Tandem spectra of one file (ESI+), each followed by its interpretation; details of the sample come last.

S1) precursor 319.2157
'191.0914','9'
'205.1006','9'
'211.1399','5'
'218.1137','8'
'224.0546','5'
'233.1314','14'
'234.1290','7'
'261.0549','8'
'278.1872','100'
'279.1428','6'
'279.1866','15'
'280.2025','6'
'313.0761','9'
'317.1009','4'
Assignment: Ion formula probably C22H27N2+. This ion alone may not settle the call. (p = 0.87). tR 245 s.
Peak assignments: m/z 280.2025 C20H26N+ | m/z 279.1866 C19H23N2+ | m/z 278.1872 C20H24N+ | m/z 234.1290 C17H16N+ | m/z 233.1314 C18H17+ | m/z 205.1006 C16H13+

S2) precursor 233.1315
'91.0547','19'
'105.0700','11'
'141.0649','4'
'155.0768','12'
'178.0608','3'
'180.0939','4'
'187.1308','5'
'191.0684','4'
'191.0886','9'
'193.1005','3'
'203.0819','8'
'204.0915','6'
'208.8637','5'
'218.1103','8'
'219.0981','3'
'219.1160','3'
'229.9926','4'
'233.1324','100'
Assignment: Ion formula probably C18H17+. tR 246 s.

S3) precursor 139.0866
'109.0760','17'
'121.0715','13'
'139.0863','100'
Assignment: Ion C7H11N2O+, likely [M+H]+ of C7H10N2O; structure open. A better scan would help confirm this. (p = 0.85). tR 249 s.
Peak assignments: m/z 139.0863 C7H11N2O+ precursor | m/z 109.0760 C6H9N2+

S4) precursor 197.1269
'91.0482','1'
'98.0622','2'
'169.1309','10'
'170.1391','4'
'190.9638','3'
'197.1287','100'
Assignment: The ion is C10H17N2O2+. A better scan would help confirm this. tR 267 s.

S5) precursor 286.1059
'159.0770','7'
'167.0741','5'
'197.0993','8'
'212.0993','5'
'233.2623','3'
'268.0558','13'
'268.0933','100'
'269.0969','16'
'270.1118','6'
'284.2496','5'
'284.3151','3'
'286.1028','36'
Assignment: Ion formula probably C16H16NO4+. A better scan would help confirm this. (p = 0.84). tR 272 s.
Peak assignments: m/z 268.0933 C16H14NO3+
Ranked candidates for C16H15NO4 [M+H]+: Coumarin 343, O=C(O)c1cc2cc3c4c(c2oc1=O)CCCN4CCC3 (11%) | none of these (89%)

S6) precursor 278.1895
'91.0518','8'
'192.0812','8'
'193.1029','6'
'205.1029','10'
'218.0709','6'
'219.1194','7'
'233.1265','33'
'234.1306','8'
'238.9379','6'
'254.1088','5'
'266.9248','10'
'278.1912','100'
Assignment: The ion is C20H24N+. tR 287 s.

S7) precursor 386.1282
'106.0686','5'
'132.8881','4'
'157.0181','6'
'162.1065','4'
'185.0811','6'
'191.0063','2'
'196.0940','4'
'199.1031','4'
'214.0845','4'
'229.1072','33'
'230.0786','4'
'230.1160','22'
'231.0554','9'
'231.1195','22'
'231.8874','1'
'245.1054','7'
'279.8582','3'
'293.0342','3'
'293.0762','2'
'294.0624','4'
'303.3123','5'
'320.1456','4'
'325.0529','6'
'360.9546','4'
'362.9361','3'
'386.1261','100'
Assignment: Ion formula probably C18H20N5O3S+. (p = 0.69). tR 288 s.
Peak assignments: m/z 386.1261 C18H20N5O3S+ precursor | m/z 293.0762 C17H13N2OS+ | m/z 293.0342 C16H9N2O2S+ | m/z 231.1195 C15H19S+ | m/z 230.1160 C14H16NO2+ | m/z 230.0786 C13H12NO3+ | m/z 229.1072 C12H13N4O+ | m/z 185.0811 C10H9N4+ | m/z 157.0181 C4H5N4OS+ | m/z 106.0686 C4H12NS+
Ranked candidates for C18H19N5O3S [M+H]+: Nc1ccc(S(=O)(=O)Nc2nc3ccccc3nc2N2CCOCC2)cc1 (15%) | none of these (85%)

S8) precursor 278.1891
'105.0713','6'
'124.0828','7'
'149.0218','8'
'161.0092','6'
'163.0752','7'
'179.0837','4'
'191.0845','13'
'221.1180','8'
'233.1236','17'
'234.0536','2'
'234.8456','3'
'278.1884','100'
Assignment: Ion formula probably C20H24N+. tR 290 s.

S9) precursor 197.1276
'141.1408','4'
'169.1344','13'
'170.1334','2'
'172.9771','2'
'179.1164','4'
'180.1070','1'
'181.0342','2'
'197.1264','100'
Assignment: Ion C10H17N2O2+, likely [M+H]+ of C10H16N2O2; structure open. (p = 0.76). tR 294 s.
Peak assignments: m/z 197.1264 C10H17N2O2+ precursor | m/z 179.1164 C10H15N2O+ | m/z 169.1344 C9H17N2O+

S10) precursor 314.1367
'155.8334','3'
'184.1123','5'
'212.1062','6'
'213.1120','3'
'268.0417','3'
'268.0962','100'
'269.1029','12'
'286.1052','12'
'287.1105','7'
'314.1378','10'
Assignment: [M+H]+ of C18H19NO4, probably Coumarin 314, CCOC(=O)c1cc2cc3c4c(c2oc1=O)CCCN4CCC3. (p = 0.71). tR 298 s.
Peak assignments: m/z 314.1378 C18H20NO4+ precursor | m/z 286.1052 C16H16NO4+ | m/z 268.0962 C16H14NO3+ | m/z 212.1062 C14H14NO+ | m/z 184.1123 C13H14N+
Ranked candidates for C18H19NO4 [M+H]+: Coumarin 314, CCOC(=O)c1cc2cc3c4c(c2oc1=O)CCCN4CCC3 (71%) | none of these (29%)

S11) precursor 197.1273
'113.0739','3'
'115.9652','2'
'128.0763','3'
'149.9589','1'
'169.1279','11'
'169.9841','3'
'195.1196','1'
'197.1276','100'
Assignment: Ion formula probably C10H17N2O2+. A better scan would help confirm this. tR 310 s.

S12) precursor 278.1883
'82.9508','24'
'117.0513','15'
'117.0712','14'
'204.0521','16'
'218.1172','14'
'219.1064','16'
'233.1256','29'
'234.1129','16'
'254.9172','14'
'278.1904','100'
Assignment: Ion formula probably C20H24N+. A better scan would help confirm this. tR 320 s.

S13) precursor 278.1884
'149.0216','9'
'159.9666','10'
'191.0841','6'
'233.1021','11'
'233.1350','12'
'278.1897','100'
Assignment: Ion formula probably C20H24N+. A better scan would help confirm this. tR 324 s.

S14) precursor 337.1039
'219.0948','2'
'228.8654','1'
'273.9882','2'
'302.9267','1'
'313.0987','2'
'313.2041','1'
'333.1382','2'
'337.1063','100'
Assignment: The ion is C18H18NaO5+. This ion alone may not settle the call. tR 325 s.

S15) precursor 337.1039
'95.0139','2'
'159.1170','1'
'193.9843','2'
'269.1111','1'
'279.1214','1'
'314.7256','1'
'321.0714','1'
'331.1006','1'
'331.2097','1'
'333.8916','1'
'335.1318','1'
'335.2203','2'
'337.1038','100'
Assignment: Ion formula probably C18H18NaO5+. This ion alone may not settle the call. tR 326 s.

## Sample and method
Mass spectrometer: maXis
Run type: pooled QC
Study: Staphylococcus healthy skin isolates
Repository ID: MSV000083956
